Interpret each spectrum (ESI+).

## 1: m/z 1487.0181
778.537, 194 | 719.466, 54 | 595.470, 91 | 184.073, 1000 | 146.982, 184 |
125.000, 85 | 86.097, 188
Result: Tentatively CCC=CCC=CCC=CCC=CCCCCC(=O)OC(COC(=O)CCCCCCCC=CCC=CCCCCCC)COP(=O)(O)OCC or a related isomer (C42H71O8P, [2M+NH4]+). Another ion of the same compound would help confirm this. (p = 0.51). RT = 318 s.
Peak formulas, by exact mass: 184.073: C5H15NO4P+; 125.000: C2H6O4P+; 86.097: C5H12N+

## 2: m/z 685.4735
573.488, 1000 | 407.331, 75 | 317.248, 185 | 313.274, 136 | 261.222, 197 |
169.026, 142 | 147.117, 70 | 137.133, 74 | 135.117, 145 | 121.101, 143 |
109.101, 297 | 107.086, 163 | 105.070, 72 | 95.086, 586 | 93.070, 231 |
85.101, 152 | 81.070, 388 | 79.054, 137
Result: Small ions: 147.117 C11H15+, 137.133 C10H17+, 135.117 C10H15+, 121.101 C9H13+, 109.101 C8H13+, 107.086 C8H11+, 105.070 C8H9+, 95.086 C7H11+, 93.070 C7H9+, 85.101 C6H13+, 81.070 C6H9+, 79.054 C6H7+. Formula: undetermined. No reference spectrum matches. RT = 448 s

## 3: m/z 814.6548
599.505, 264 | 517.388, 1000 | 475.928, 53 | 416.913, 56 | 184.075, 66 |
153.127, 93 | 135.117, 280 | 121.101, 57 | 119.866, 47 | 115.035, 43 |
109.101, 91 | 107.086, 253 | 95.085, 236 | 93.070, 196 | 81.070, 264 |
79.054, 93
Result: Small ions: 135.117 C10H15+, 121.101 C9H13+, 109.101 C8H13+, 107.086 C8H11+, 95.085 C7H11+, 93.070 C7H9+, 81.070 C6H9+, 79.054 C6H7+. Formula: undetermined. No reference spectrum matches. RT = 451 s

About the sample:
Source: Cucumis melo and Bacillus subtilis
MS platform: Q Exactive
Preparation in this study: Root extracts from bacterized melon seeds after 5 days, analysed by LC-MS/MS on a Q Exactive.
Material: seed root
Strain: FZB42
Setting: root position: extremo
Time: 5 days
Title: Bacterized roots 3
